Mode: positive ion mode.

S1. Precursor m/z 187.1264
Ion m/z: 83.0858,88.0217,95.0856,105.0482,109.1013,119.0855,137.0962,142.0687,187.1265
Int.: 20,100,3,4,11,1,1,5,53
Likely 3-cyclohexyl-1,1-dimethylthiourea, CN(C)C(=S)NC1CCCCC1 (C9H18N2S, [M+H]+). Elutes at 433 s.
Peak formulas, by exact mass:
83.0858 C6H11+ (*C1CCCCC1)
88.0217 C3H6NS+ loss of C6H13N
109.1013 C8H13+ loss of CH6N2S
142.0687 C7H12NS+ loss of C2H7N
187.1265 precursor
Structure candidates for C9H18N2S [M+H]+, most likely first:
75% 3-cyclohexyl-1,1-dimethylthiourea, CN(C)C(=S)NC1CCCCC1
25% something else

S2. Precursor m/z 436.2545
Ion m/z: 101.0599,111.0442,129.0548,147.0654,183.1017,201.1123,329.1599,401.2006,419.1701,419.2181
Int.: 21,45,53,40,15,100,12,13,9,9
Likely (AA-BD)2 linear, O=C(O)CCCCC(=O)OCCCCOC(=O)CCCCC(=O)OCCCCO (C20H34O9, [M+NH4]+). Elutes at 436 s.
Peak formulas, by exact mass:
101.0599 C5H9O2+ (*CCCCC(=O)O)
111.0442 C6H7O2+
129.0548 C6H9O3+
147.0654 C6H11O4+ (*OC(=O)CCCCC(=O)O)
183.1017 C10H15O3+
201.1123 C10H17O4+
Structure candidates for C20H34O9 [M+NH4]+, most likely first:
78% (AA-BD)2 linear, O=C(O)CCCCC(=O)OCCCCOC(=O)CCCCC(=O)OCCCCO
22% something else

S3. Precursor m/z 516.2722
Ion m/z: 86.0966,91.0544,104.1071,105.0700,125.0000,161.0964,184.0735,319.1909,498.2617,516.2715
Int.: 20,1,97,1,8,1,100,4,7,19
Tentatively the lipid LPC 17:5;O (C25H42NO8P, [M+H]+). Elutes at 439 s.
Peak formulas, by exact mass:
86.0966 C5H12N+
104.1071 C5H14NO+
125.0000 C2H6O4P+
184.0735 C5H15NO4P+
319.1909 C19H27O4+
498.2617 C25H41NO7P+ loss of H2O
516.2715 precursor

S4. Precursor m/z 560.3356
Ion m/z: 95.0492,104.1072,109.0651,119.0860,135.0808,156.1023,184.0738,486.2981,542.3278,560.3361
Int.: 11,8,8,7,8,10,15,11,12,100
Low-mass fragments fit 156.1023 C8H14NO2+, 135.0808 C9H11O+, 119.0860 C9H11+, 109.0651 C7H9O+, 104.1072 C5H14NO+, 95.0492 C6H7O+. Elutes at 441 s.

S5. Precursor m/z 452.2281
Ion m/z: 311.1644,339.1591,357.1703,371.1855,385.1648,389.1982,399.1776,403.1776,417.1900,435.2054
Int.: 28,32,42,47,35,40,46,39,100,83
C23H34NO8+; most likely C23H30O8 as [M+NH4]+. No structure assigned. Elutes at 442 s.
Peak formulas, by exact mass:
311.1644 C20H23O3+
339.1591 C21H23O4+
357.1703 C21H25O5+ loss of C2H9NO3
371.1855 C22H27O5+ loss of CH7NO3
385.1648 C22H25O6+ loss of CH9NO2

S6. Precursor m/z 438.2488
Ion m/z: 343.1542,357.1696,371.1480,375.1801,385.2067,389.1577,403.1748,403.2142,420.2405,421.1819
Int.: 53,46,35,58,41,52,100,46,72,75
Composition C23H36NO7+; not identified further. Elutes at 445 s.
Peak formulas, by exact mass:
343.1542 C20H23O5+ loss of C3H13NO2
357.1696 C21H25O5+ loss of C2H11NO2
375.1801 C21H27O6+ loss of C2H9NO

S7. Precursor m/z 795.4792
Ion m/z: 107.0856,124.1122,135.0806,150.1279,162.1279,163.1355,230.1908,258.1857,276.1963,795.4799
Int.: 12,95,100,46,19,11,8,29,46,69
Low-mass fragments fit 162.1279 C11H16N+, 150.1279 C10H16N+, 135.0806 C9H11O+, 124.1122 C8H14N+, 107.0856 C8H11+. Elutes at 447 s.

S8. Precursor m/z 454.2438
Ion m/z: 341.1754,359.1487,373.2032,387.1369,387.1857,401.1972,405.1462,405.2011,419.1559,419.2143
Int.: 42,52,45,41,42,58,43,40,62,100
C23H36NO8+; most likely C23H32O8 as [M+NH4]+. No structure assigned. Elutes at 448 s.
Peak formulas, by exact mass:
341.1754 C21H25O4+
359.1487 C20H23O6+ loss of C3H13NO2
401.1972 C23H29O6+ loss of 2 H2O + NH3

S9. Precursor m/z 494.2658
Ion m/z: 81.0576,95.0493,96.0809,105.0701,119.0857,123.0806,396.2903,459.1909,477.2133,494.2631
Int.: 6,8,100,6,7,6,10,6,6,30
Losses from the precursor: H3PO4 to 396.2903. Low-mass fragments fit 123.0806 C8H11O+, 119.0857 C9H11+, 105.0701 C8H9+, 96.0809 C6H10N+, 95.0493 C6H7O+. Elutes at 453 s.

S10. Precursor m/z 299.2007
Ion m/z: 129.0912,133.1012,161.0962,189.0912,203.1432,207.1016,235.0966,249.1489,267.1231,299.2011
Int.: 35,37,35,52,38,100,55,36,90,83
Composition C20H27O2+; not identified further. Elutes at 453 s.
Peak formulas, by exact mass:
129.0912 C7H13O2+
133.1012 C10H13+
161.0962 C11H13O+
189.0912 C12H13O2+
203.1432 C14H19O+ loss of C6H8O
299.2011 precursor

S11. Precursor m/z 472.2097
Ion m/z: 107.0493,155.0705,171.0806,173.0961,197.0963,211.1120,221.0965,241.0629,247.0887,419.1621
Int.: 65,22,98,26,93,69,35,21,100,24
Ion formula probably C23H35ClNO7+. Elutes at 454 s.
Peak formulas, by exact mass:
107.0493 C7H7O+
155.0705 C8H11O3+
171.0806 C12H11O+
173.0961 C12H13O+
197.0963 C14H13O+
211.1120 C15H15O+
221.0965 C16H13O+
241.0629 C12H14ClO3+
247.0887 C15H16ClO+
419.1621 C23H28ClO5+ loss of 2 H2O + NH3

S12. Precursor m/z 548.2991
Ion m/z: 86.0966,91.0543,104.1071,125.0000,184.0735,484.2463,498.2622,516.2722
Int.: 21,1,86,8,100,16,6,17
Ion formula probably C26H47NO9P+. The call may need more than this one scan. Elutes at 456 s.
Peak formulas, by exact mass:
86.0966 C5H12N+
104.1071 C5H14NO+
125.0000 C2H6O4P+
184.0735 C5H15NO4P+
484.2463 C24H39NO7P+ loss of C2H8O2
498.2622 C25H41NO7P+ loss of CH6O2
516.2722 C25H43NO8P+ loss of CH4O

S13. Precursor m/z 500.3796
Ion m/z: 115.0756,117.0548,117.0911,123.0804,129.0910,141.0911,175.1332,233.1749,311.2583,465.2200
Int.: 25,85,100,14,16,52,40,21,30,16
Likely PPG (8), CC(O)COC(C)COC(C)COC(C)COC(C)COC(C)COC(C)COC(C)CO or a close isomer (C24H50O9, [M+NH4]+). Elutes at 461 s.
Peak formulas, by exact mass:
115.0756 C6H11O2+
117.0548 C5H9O3+
117.0911 C6H13O2+
123.0804 C8H11O+
129.0910 C7H13O2+
141.0911 C8H13O2+
175.1332 C9H19O3+
233.1749 C12H25O4+
Structure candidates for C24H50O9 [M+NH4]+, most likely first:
29% PPG (8), CC(O)COC(C)COC(C)COC(C)COC(C)COC(C)COC(C)COC(C)CO
71% something else

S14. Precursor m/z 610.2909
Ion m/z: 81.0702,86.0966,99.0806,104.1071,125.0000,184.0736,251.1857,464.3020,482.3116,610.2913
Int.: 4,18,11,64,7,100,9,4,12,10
Low-mass fragments fit 104.1071 C5H14NO+, 99.0806 C6H11O+, 86.0966 C5H12N+. Elutes at 464 s.

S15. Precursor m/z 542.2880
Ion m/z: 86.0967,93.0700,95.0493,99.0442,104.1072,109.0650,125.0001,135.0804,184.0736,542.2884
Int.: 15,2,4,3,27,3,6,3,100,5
Tentative formulas, best first: C27H45NO8P+ 0.85. If right, neutral C27H44NO8P, [M+H]+. If C27H45NO8P+: assigned ions: 184.0736 C5H15NO4P+, 125.0001 C2H6O4P+, 104.1072 C5H14NO+, 86.0967 C5H12N+. Elutes at 468 s.

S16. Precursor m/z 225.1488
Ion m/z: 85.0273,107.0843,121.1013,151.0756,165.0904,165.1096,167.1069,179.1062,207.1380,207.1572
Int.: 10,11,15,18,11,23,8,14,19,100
C13H21O3+; most likely C13H20O3 as [M+H]+. No structure assigned. Elutes at 471 s.

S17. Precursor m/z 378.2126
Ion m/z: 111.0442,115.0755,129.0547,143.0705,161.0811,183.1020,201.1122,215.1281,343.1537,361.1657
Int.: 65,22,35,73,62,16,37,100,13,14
[M+NH4]+ of C17H28O8; a weak lead is 9-[2-(5-carboxypentanoyloxy)ethoxy]-9-oxononanoic acid, O=C(O)CCCCCCCC(=O)OCCOC(=O)CCCCC(=O)O or something close to it. Elutes at 472 s.
Peak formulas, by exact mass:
111.0442 C6H7O2+
115.0755 C6H11O2+
129.0547 C6H9O3+
143.0705 C7H11O3+
161.0811 C7H13O4+
183.1020 C10H15O3+
201.1122 C10H17O4+
215.1281 C11H19O4+

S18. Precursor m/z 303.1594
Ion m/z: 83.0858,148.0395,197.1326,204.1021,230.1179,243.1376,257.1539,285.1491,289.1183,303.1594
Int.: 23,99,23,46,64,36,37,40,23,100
Ion formula probably C18H23O4+. Elutes at 477 s.
Peak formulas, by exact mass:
83.0858 C6H11+
197.1326 C15H17+
243.1376 C16H19O2+ loss of C2H4O2
257.1539 C17H21O2+ loss of CH2O2
285.1491 C18H21O3+ loss of H2O
303.1594 precursor

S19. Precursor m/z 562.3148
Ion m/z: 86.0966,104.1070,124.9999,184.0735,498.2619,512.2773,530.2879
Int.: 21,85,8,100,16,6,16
Tentative formulas, best first: C27H49NO9P+ 0.67. If right, neutral C27H48NO9P, [M+H]+. If C27H49NO9P+: peaks explained: 530.2879 C26H45NO8P+, 512.2773 C26H43NO7P+, 498.2619 C25H41NO7P+, 184.0735 C5H15NO4P+, 124.9999 C2H6O4P+, 104.1070 C5H14NO+, 86.0966 C5H12N+. Losses from the precursor: CH4O to 530.2879. Elutes at 479 s.

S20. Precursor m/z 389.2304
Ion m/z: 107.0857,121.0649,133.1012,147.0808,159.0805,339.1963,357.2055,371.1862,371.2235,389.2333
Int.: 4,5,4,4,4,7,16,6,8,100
Losses from the precursor: CH4O to 357.2055. Low-mass fragments fit 133.1012 C10H13+, 121.0649 C8H9O+, 107.0857 C8H11+. Elutes at 482 s.

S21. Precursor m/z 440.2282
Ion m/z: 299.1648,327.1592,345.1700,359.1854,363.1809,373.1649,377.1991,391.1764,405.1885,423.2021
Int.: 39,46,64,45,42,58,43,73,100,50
C22H34NO8+; most likely C22H30O8 as [M+NH4]+. No structure assigned. Elutes at 483 s.
Peak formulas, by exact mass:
299.1648 C19H23O3+
327.1592 C20H23O4+
345.1700 C20H25O5+ loss of C2H9NO3
359.1854 C21H27O5+ loss of CH7NO3
363.1809 C20H27O6+ loss of C2H7NO2
373.1649 C21H25O6+ loss of CH9NO2
391.1764 C21H27O7+ loss of CH7NO
423.2021 C22H31O8+ loss of NH3

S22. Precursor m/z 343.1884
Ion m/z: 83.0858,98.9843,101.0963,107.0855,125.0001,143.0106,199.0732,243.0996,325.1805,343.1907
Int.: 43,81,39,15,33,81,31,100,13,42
Tentatively bis(2-butoxyethyl) 2-hydroxyethyl phosphate, CCCCOCCOP(=O)(OCCO)OCCOCCCC (C14H31O7P, [M+H]+). Elutes at 483 s.
Peak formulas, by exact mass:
83.0858 C6H11+
98.9843 H4O4P+
101.0963 C6H13O+
107.0855 C8H11+
125.0001 C2H6O4P+
143.0106 C2H8O5P+
199.0732 C6H16O5P+
243.0996 C8H20O6P+
343.1907 precursor
Structure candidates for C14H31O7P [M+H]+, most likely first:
58% bis(2-butoxyethyl) 2-hydroxyethyl phosphate, CCCCOCCOP(=O)(OCCO)OCCOCCCC
5% CCCCOCCOCCOP(=O)(O)OCCOCCCC (in silico)
37% something else

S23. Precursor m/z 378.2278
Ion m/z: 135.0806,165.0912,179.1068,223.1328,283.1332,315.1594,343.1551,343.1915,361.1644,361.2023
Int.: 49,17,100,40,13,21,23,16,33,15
[M+NH4]+ of C21H28O5; a weak lead is CC(C)(c1ccc(OCCO)cc1)c1ccc(OCCOCCO)cc1 or something close to it. Elutes at 483 s.
Peak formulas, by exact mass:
135.0806 C9H11O+
165.0912 C10H13O2+
179.1068 C11H15O2+
223.1328 C13H19O3+
283.1332 C18H19O3+ loss of C3H13NO2
315.1594 C19H23O4+ loss of C2H9NO
343.1915 C21H27O4+ loss of H2O + NH3
361.2023 C21H29O5+ loss of NH3
Structure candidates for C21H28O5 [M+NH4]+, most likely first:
24% CC(C)(c1ccc(OCCO)cc1)c1ccc(OCCOCCO)cc1
76% something else

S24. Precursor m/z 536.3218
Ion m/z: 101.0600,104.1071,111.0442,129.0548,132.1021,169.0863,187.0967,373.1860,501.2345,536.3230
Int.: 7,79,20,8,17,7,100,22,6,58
Tentative formulas, best first: C29H46NO8+ 0.81. If C29H46NO8+: peaks explained: 373.1860 C18H29O8+, 187.0967 C9H15O4+, 169.0863 C9H13O3+, 129.0548 C6H9O3+, 111.0442 C6H7O2+, 101.0600 C5H9O2+. Elutes at 484 s.

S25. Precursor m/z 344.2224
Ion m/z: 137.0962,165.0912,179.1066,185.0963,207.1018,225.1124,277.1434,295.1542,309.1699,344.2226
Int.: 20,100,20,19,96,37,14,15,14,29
Ion formula probably C21H30NO3+. Elutes at 485 s.
Peak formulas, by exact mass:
137.0962 C9H13O+
165.0912 C10H13O2+
179.1066 C11H15O2+
185.0963 C13H13O+
207.1018 C12H15O3+
344.2226 precursor

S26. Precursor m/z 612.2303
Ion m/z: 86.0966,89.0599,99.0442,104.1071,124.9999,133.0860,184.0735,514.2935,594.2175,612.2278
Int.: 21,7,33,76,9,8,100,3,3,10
Tentative formulas, best first: C28H38NO14+ 0.64. If C28H38NO14+: peaks explained: 133.0860 C6H13O3+, 104.1071 C5H14NO+, 99.0442 C5H7O2+, 89.0599 C4H9O2+, 86.0966 C5H12N+. Elutes at 485 s.

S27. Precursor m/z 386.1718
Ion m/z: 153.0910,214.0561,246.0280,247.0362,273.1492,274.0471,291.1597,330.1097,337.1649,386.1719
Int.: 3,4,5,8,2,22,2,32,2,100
Losses from the precursor: C4H8 to 330.1097. Elutes at 493 s.

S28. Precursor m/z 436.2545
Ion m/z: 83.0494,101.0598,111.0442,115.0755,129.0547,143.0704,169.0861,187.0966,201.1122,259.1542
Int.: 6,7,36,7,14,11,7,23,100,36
Likely (AA-BD)2 linear, O=C(O)CCCCC(=O)OCCCCOC(=O)CCCCC(=O)OCCCCO or a close isomer (C20H34O9, [M+NH4]+). Elutes at 494 s.
Peak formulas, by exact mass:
83.0494 C5H7O+
101.0598 C5H9O2+
111.0442 C6H7O2+
115.0755 C6H11O2+
129.0547 C6H9O3+
143.0704 C7H11O3+
169.0861 C9H13O3+
187.0966 C9H15O4+
201.1122 C10H17O4+
259.1542 C13H23O5+

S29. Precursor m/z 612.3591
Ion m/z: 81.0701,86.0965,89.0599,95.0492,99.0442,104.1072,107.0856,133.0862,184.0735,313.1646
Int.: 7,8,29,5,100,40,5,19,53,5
Low-mass fragments fit 133.0862 C6H13O3+, 107.0856 C8H11+, 104.1072 C5H14NO+, 99.0442 C5H7O2+, 95.0492 C6H7O+, 89.0599 C4H9O2+, 86.0965 C5H12N+, 81.0701 C6H9+. Elutes at 496 s.

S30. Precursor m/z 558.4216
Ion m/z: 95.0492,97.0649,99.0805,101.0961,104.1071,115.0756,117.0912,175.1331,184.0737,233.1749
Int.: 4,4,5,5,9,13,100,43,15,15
Tentatively PPG (9), CC(O)COC(C)COC(C)COC(C)COC(C)COC(C)COC(C)COC(C)COC(C)CO (C27H56O10, [M+NH4]+). Likely class: Organooxygen compounds. Elutes at 496 s.
Peak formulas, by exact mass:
97.0649 C6H9O+
99.0805 C6H11O+
101.0961 C6H13O+
115.0756 C6H11O2+
117.0912 C6H13O2+
175.1331 C9H19O3+
184.0737 C9H12O4+•
233.1749 C12H25O4+
Structure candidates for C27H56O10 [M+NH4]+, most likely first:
64% PPG (9), CC(O)COC(C)COC(C)COC(C)COC(C)COC(C)COC(C)COC(C)COC(C)CO
36% something else

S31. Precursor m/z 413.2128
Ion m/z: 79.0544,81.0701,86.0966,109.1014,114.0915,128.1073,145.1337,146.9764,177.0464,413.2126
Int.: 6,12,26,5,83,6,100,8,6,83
Low-mass fragments fit 145.1337 C7H17N2O+, 128.1073 C7H14NO+, 114.0915 C6H12NO+, 109.1014 C8H13+, 86.0966 C5H12N+, 81.0701 C6H9+, 79.0544 C6H7+. Elutes at 497 s.

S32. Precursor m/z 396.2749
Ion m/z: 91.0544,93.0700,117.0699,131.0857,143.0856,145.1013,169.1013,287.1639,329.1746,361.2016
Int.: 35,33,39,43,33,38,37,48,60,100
C22H38NO5+; most likely C22H34O5 as [M+NH4]+. No structure assigned. Elutes at 497 s.
Peak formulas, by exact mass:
91.0544 C7H7+
93.0700 C7H9+
117.0699 C9H9+
131.0857 C10H11+
143.0856 C11H11+
145.1013 C11H13+
169.1013 C13H13+

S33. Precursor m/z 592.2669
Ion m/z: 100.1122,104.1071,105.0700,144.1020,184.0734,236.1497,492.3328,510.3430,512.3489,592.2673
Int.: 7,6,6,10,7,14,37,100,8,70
Ion formula probably C28H44NNaO9P+. The call may need more than this one scan. Much of the strong signal is not assigned to this ion. Elutes at 497 s.

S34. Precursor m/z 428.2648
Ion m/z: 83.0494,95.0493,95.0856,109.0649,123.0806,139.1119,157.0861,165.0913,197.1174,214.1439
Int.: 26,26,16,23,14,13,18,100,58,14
C22H38NO7+; most likely C22H37NO7 as [M+H]+. No structure assigned. Elutes at 500 s.
Peak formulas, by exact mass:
83.0494 C5H7O+
95.0493 C6H7O+
95.0856 C7H11+
109.0649 C7H9O+
123.0806 C8H11O+
139.1119 C9H15O+
157.0861 C8H13O3+
165.0913 C10H13O2+
197.1174 C11H17O3+
214.1439 C11H20NO3+

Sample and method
Source given for the study: Ocean Environmental Samples
Mass spectrometer: Q Exactive
Method: Q Exactive
Project: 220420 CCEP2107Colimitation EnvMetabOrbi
Keywords: Ocean
